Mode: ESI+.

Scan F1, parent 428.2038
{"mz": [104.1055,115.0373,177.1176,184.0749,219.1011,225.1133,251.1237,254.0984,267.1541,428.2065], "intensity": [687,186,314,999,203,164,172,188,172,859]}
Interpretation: No confident formula. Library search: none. Retention 182 s.

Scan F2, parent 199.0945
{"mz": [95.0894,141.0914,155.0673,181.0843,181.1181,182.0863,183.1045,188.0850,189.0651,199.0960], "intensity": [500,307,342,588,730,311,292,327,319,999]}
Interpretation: Mass differences fit H2O to 181.0843. No confident formula. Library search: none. Retention 182 s.

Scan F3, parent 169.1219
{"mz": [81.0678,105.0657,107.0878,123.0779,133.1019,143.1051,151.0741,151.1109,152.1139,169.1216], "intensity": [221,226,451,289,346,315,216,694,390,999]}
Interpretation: Composition C10H17O2+; not identified further. Much of the strong signal is not assigned to this ion. Retention 183 s.

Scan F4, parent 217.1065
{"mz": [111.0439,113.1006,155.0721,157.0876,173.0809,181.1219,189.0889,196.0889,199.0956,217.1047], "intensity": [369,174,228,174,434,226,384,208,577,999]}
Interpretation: Mass differences fit H2O to 199.0956. No confident formula. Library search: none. Retention 184 s.

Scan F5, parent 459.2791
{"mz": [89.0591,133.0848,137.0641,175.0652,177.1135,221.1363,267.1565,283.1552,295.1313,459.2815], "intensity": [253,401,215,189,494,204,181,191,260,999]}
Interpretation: Composition C20H43O11+; not identified further. A better scan would help confirm this. Much of the strong signal is not assigned to this ion. Retention 184 s.

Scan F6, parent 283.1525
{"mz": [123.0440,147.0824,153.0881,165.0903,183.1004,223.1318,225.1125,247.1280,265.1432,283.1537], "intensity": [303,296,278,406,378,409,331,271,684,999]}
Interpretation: Best ion formula, uncertain: C15H23O5+. A better scan would help confirm this. Retention 184 s.

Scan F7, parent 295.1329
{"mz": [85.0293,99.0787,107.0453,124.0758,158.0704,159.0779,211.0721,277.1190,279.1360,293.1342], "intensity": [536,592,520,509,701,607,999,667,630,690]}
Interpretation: Best ion formula, uncertain: C19H19O3+. Much of the strong signal is not assigned to this ion. Retention 185 s.

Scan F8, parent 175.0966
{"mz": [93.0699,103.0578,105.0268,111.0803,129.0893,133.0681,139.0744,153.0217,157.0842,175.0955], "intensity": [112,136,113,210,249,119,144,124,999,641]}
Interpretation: Likely formula C8H14O4 ([M+H]+, ion C8H15O4+). Retention 185 s.

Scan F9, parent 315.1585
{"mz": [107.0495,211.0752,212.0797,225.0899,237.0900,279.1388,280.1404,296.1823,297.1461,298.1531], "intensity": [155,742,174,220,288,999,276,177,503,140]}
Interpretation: Tentatively Oc1ccc2cc1Oc1ccc(cc1)CCC(O)CC(O)CC2 or a related isomer (C19H22O4, [M+H]+). Retention 186 s.
Peaks:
107.0495: C7H7O+
211.0752: C14H11O2+ (C5H12O2 lost)
225.0899: C15H13O2+ (C4H10O2 lost)
237.0900: C16H13O2+ (C3H10O2 lost)
279.1388: C19H19O2+ (2 H2O lost)
Structure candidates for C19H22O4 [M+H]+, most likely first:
Oc1ccc2cc1Oc1ccc(cc1)CCC(O)CC(O)CC2 0.32
Oc1ccc2cc1Oc1ccc(cc1)CCCCC(O)C(O)C2 (in silico) 0.04
Oc1ccc2cc1Oc1ccc(cc1)C(O)CCCC(O)CC2 0.04
Oc1ccc2cc1Oc1ccc(cc1)C(O)CC(O)CCCC2 0.03
none of these 0.57

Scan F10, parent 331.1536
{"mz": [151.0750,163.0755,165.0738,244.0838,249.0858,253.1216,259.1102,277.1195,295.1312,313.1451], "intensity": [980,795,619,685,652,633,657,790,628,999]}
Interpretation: Likely formula C19H22O5 ([M+H]+, ion C19H23O5+). Retention 186 s.

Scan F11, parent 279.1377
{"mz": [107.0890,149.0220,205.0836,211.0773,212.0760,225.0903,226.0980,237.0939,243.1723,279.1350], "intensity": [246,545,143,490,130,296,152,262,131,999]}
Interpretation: No confident formula. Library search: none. Retention 188 s.

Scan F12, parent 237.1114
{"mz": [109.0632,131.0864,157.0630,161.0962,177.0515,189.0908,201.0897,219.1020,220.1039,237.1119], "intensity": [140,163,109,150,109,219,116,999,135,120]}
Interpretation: Best ion formula, uncertain: C13H17O4+. Retention 188 s.
Peaks:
131.0864: C10H11+ (C3H6O4 lost)
161.0962: C11H13O+ (C2H4O3 lost)
189.0908: C12H13O2+ (CH4O2 lost)
219.1020: C13H15O3+ (H2O lost)
237.1119: C13H17O4+ precursor

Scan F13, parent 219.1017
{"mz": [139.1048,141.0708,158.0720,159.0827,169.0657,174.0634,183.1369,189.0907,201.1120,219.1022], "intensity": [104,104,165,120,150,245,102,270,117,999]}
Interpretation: Mass differences fit CH2O to 189.0907. Low-mass fragments fit 141.0708 C11H9+. No confident formula. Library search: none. Retention 189 s.

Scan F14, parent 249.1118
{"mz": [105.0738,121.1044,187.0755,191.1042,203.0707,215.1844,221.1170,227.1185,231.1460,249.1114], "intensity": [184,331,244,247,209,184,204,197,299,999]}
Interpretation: Composition C14H17O4+; not identified further. A better scan would help confirm this. Retention 189 s.

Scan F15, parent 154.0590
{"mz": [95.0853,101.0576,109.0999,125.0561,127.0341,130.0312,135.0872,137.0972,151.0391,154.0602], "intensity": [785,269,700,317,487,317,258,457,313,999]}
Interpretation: No confident formula. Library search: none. Retention 189 s.

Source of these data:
Listed for the study as a whole: Homo sapiens, environmental samples
MS platform: maXis
Preparation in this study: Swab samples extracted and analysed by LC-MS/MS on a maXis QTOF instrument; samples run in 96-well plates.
Material: house floor surface
Study: Amazon skin and environmental samples
Repository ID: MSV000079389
